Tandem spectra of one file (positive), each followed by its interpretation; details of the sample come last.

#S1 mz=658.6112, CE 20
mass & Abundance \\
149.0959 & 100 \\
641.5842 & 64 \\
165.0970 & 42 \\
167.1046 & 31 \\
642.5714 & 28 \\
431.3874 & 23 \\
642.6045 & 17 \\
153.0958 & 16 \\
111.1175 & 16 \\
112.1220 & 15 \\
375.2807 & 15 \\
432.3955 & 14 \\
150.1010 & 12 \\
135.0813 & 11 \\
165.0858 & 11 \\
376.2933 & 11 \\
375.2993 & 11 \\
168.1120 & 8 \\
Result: C43H80NO3+; most likely C43H76O3 as [M+NH4]+. No structure assigned. This scan alone may not settle the call. Confidence 0.91. It comes off at 8.1 min.
Assigned peaks: 641.5842 = C43H77O3+ | 432.3955 = C29H52O2+• | 431.3874 = C29H51O2+ | 149.0959 = C10H13O+ | 135.0813 = C9H11O+ | 111.1175 = C8H15+
Ranked candidates for C43H76O3 [M+NH4]+: CCCCCCCCCCCCCC(=O)Oc1c(C)c(C)c2c(c1C)CCC(C)(CCCC(C)CCCC(C)CCCC(C)C)O2 (25%) | CCCCCCCCCCCCCCCCC1(C)CCc2c(C)c(OC(=O)CCCCCCCCCCCCC)c(C)c(C)c2O1 (18%) | other (57%)

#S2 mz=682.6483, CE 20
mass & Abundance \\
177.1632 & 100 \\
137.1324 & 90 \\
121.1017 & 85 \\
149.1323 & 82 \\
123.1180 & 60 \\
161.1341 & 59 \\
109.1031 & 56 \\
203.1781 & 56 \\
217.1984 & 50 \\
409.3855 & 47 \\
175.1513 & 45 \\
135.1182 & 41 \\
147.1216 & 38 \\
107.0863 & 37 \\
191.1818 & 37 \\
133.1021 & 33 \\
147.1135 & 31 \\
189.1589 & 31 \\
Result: Tentative composition C46H84NO2+. This scan alone may not settle the call. It comes off at 8.1 min.

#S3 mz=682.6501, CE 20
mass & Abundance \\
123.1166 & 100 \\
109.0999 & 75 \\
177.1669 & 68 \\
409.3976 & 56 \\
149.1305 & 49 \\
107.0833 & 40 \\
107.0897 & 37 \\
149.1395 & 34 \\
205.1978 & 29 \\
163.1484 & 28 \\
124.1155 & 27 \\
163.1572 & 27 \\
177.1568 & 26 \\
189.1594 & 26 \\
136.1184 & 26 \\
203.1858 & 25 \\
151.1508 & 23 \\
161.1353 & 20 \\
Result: C46H84NO2+; most likely C46H80O2 as [M+NH4]+. No structure assigned. Much of the strong signal is not assigned to this ion. It comes off at 8.2 min.

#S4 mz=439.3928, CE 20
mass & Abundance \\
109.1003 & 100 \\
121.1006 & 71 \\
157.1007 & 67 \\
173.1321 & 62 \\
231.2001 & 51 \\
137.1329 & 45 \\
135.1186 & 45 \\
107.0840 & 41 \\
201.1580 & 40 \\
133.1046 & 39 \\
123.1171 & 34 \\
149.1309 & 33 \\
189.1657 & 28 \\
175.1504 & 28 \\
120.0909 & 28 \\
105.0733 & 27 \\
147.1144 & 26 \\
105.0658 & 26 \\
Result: Tentative composition C31H51O+. Much of the strong signal is not assigned to this ion. It comes off at 8.1 min.

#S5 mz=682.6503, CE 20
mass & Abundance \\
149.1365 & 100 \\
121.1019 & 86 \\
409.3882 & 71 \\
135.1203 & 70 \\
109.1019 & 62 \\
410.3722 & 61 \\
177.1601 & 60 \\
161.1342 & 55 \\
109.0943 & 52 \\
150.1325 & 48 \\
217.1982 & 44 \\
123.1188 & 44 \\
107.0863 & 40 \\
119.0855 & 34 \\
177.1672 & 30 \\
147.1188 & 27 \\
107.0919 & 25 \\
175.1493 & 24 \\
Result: Tentative composition C46H84NO2+. Much of the strong signal is not assigned to this ion. It comes off at 8.1 min.

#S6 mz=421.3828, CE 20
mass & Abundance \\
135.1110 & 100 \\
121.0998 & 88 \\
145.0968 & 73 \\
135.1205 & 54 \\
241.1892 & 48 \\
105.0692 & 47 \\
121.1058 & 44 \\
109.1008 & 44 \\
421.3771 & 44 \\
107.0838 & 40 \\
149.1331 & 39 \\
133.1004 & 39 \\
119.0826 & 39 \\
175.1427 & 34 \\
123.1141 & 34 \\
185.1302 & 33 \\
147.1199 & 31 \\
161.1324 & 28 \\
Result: Tentative composition C31H49+. This ion alone may not settle the call. Much of the strong signal is not assigned to this ion. It comes off at 8.0 min.

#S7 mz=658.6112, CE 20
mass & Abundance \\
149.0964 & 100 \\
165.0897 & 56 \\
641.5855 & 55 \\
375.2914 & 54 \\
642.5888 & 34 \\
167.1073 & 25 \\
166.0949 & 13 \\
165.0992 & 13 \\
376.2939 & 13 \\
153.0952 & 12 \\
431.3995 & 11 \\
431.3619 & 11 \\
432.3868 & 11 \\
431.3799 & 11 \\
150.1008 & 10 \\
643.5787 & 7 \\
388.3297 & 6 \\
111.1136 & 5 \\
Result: C43H80NO3+; most likely C43H76O3 as [M+NH4]+. No structure assigned. This scan alone may not settle the call. Confidence 0.91. It comes off at 8.1 min.
Assigned peaks: 641.5855 = C43H77O3+ | 432.3868 = C28H50NO2+ | 375.2914 = C24H39O3+ | 167.1073 = C10H15O2+ | 149.0964 = C10H13O+
Ranked candidates for C43H76O3 [M+NH4]+: CCCCCCCCCCCCCCCC(=O)Oc1cc(C)c2c(c1)CCC(C)(CCCC(C)CCCC(C)CCCC(C)C)O2 (in silico) (7%) | CCCCCCCCCCCCCCCC(=O)Oc1cc2c(cc1C)OC(C)(CCCC(C)CCCC(C)CCCC(C)C)CC2 (in silico) (5%) | other (88%)

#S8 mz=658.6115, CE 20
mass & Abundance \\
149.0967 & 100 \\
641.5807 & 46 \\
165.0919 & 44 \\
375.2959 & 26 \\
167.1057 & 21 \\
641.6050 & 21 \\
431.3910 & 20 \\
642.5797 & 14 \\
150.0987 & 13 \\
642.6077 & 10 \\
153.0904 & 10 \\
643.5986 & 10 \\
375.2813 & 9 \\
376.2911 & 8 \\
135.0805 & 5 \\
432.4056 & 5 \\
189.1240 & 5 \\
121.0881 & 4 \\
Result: Tentatively CCCCCCCCCCCCCC(=O)Oc1c(C)c(C)c2c(c1C)CCC(C)(CCCC(C)CCCC(C)CCCC(C)C)O2 or a related isomer (C43H76O3, [M+NH4]+). Confidence 0.51. It comes off at 8.1 min.
Assigned peaks: 642.5797 = C42H76NO3+ | 431.3910 = C29H51O2+ | 167.1057 = C10H15O2+ | 165.0919 = C10H13O2+ | 153.0904 = C9H13O2+ | 149.0967 = C10H13O+ | 135.0805 = C9H11O+
Ranked candidates for C43H76O3 [M+NH4]+: CCCCCCCCCCCCCC(=O)Oc1c(C)c(C)c2c(c1C)CCC(C)(CCCC(C)CCCC(C)CCCC(C)C)O2 (41%) | CCCCCCCCCCCCCCCCC1(C)CCc2c(C)c(OC(=O)CCCCCCCCCCCCC)c(C)c(C)c2O1 (26%) | other (33%)

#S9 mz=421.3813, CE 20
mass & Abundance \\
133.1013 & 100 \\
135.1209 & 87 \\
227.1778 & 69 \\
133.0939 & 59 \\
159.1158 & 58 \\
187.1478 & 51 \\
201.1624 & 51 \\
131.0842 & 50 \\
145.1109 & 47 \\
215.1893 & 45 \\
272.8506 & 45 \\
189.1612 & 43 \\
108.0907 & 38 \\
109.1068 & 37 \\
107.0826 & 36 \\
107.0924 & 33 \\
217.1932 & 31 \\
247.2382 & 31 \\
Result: Tentative composition C31H49+. This ion alone may not settle the call. Much of the strong signal is not assigned to this ion. It comes off at 8.1 min.

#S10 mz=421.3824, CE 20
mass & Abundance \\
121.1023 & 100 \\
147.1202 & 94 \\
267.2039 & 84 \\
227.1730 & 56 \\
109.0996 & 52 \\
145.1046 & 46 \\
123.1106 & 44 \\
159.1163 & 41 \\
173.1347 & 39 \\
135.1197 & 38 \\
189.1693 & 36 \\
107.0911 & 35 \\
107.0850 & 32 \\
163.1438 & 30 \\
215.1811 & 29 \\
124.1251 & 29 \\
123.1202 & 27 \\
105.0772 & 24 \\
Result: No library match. No confident formula. Low-mass fragments fit 163.1438 C7H19N2O2+, 159.1163 C12H15+, 107.0850 C8H11+. It comes off at 8.0 min.

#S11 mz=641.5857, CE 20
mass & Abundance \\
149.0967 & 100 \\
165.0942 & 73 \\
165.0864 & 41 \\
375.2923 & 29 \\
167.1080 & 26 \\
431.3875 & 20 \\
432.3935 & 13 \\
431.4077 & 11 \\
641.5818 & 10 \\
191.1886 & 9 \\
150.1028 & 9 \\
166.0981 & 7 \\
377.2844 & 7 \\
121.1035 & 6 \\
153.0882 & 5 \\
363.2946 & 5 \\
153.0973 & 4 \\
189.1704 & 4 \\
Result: Tentatively CCCCCCCCCCCCCC(=O)Oc1c(C)c(C)c2c(c1C)CCC(C)(CCCC(C)CCCC(C)CCCC(C)C)O2 or a related isomer (C43H76O3, [M+H]+). It comes off at 8.1 min.

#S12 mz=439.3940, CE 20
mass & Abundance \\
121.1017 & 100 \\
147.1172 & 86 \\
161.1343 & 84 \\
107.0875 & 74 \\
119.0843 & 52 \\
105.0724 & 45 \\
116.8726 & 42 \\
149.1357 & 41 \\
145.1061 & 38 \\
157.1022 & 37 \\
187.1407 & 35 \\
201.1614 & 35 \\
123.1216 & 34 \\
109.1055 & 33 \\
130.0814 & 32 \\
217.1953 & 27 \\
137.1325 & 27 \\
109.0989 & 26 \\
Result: Tentative composition C31H51O+. Much of the strong signal is not assigned to this ion. It comes off at 8.0 min.

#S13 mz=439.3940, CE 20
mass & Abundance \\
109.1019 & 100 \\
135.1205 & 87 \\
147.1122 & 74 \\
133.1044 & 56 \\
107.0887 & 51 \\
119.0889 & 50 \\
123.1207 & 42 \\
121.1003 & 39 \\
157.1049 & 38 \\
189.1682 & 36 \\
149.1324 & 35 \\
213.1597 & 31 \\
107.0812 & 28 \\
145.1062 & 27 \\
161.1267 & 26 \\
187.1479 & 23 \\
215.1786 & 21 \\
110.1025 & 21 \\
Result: Tentative composition C31H51O+. Much of the strong signal is not assigned to this ion. It comes off at 8.1 min.

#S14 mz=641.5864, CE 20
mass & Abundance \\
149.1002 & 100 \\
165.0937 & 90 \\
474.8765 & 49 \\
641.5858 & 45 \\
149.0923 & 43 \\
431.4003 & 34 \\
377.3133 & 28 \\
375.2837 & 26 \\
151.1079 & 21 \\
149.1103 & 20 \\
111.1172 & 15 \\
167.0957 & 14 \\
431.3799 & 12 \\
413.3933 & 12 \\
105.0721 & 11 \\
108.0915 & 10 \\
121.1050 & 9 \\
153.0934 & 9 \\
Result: Ion formula C43H77O3+; adduct and structure open. This ion alone may not settle the call. Much of the strong signal is not assigned to this ion. It comes off at 8.1 min.

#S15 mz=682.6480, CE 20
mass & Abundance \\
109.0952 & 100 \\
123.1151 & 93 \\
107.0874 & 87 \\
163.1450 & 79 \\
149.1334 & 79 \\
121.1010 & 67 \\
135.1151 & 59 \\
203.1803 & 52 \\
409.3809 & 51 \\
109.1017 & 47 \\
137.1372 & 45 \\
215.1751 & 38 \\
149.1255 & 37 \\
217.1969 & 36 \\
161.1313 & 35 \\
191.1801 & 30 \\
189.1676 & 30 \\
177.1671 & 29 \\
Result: Tentative composition C46H84NO2+. Much of the strong signal is not assigned to this ion. It comes off at 8.1 min.

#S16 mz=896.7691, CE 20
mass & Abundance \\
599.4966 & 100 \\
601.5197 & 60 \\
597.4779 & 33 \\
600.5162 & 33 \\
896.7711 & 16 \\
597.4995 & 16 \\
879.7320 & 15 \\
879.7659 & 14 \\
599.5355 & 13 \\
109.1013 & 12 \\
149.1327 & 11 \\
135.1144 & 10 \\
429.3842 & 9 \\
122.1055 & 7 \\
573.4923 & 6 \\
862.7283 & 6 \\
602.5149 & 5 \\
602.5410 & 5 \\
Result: Ion formula C57H102NO6+; adduct and structure open. Confidence 0.99. It comes off at 8.0 min.
Assigned peaks: 896.7711 = precursor | 879.7659 = C57H101NO5+• | 862.7283 = C56H96NO5+ | 602.5149 = C38H68NO4+ | 601.5197 = C39H69O4+ | 600.5162 = C35H70NO6+ | 599.5355 = C40H71O3+ | 597.4779 = C38H63NO4+• | 149.1327 = C11H17+ | 109.1013 = C8H13+

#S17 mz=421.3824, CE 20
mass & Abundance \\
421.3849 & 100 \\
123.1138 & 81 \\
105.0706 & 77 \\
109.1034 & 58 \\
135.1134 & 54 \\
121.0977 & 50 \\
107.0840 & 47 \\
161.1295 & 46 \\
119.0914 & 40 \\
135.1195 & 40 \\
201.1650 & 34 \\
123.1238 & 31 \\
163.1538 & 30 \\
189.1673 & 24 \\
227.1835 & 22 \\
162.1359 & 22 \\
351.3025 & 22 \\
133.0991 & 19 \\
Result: Tentative composition C31H49+. Much of the strong signal is not assigned to this ion. It comes off at 8.1 min.

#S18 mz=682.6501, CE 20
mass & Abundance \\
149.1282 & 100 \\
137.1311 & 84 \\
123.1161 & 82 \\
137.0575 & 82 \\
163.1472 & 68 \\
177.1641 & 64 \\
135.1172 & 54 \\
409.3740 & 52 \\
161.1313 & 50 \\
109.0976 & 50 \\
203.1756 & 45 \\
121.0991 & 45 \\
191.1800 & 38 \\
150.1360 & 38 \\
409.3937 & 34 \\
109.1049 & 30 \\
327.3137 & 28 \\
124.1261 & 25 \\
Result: Tentative composition C46H84NO2+. This scan alone may not settle the call. It comes off at 8.2 min.

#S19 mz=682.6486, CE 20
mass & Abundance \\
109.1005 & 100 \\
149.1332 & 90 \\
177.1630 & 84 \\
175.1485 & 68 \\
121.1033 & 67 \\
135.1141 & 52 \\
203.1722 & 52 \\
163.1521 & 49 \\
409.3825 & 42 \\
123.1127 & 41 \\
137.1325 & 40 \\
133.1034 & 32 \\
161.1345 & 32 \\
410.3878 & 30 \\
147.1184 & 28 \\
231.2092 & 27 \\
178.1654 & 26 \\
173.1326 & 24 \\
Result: C46H84NO2+; most likely C46H80O2 as [M+NH4]+. No structure assigned. Confidence 0.88. It comes off at 8.2 min.
Assigned peaks: 410.3878 = C30H50+• | 409.3825 = C30H49+ | 231.2092 = C17H27+ | 177.1630 = C13H21+ | 175.1485 = C13H19+ | 173.1326 = C13H17+ | 149.1332 = C11H17+ | 137.1325 = C10H17+ | 109.1005 = C8H13+

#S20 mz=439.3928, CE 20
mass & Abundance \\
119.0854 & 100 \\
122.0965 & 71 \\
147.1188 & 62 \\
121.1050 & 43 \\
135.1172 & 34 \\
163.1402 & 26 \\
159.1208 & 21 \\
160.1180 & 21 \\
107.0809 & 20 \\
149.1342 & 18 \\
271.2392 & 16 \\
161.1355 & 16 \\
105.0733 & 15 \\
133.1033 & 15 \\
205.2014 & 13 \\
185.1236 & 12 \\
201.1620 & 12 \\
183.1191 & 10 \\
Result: Tentative composition C31H51O+. This ion alone may not settle the call. Much of the strong signal is not assigned to this ion. It comes off at 8.1 min.

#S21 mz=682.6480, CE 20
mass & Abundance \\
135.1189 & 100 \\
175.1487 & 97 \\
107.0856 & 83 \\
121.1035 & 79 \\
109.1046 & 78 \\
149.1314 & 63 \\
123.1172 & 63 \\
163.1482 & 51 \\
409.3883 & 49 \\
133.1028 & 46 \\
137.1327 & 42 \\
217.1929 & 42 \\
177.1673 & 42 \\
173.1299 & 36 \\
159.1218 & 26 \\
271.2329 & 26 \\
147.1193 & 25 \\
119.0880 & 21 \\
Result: Tentative composition C46H84NO2+. This scan alone may not settle the call. Much of the strong signal is not assigned to this ion. It comes off at 8.1 min.

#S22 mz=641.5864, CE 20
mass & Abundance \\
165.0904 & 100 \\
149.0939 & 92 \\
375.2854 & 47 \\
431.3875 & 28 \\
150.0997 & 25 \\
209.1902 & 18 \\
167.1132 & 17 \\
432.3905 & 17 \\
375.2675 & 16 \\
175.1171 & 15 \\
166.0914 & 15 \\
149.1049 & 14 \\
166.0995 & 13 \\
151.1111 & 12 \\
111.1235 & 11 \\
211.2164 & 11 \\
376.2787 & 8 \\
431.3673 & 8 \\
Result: C43H77O3+; most likely C43H76O3 as [M+H]+. No structure assigned. Much of the strong signal is not assigned to this ion. It comes off at 8.1 min.

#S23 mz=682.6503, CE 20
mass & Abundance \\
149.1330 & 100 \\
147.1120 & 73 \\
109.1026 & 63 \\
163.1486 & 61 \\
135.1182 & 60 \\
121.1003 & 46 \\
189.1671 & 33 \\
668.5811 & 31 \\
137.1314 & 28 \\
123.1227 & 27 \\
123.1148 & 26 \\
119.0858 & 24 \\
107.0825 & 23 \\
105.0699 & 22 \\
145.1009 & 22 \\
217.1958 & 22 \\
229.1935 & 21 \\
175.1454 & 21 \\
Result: Tentative composition C46H84NO2+. This scan alone may not settle the call. It comes off at 8.1 min.

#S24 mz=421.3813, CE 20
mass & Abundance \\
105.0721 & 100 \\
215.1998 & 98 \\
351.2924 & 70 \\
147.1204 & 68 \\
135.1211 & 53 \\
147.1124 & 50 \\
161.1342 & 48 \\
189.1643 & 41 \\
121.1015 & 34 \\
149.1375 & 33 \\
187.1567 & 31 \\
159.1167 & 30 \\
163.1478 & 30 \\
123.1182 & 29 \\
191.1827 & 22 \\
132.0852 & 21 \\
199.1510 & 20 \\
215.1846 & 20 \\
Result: Tentative composition C31H49+. Much of the strong signal is not assigned to this ion. It comes off at 8.1 min.

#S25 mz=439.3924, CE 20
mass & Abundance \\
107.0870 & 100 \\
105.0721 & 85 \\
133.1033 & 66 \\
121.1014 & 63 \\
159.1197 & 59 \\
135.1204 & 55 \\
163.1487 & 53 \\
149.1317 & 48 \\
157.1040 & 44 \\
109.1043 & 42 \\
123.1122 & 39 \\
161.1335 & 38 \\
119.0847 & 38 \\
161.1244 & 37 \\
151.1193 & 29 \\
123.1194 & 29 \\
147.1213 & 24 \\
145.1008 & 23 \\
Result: Ion formula C31H51O+; adduct and structure open. Much of the strong signal is not assigned to this ion. It comes off at 8.0 min.

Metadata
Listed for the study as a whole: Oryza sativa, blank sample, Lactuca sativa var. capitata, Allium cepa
Mass spectrometer: Waters Xevo G2 Q-Tof
Sample: tissue: pericarp; organism: Musa x paradisiaca
Project: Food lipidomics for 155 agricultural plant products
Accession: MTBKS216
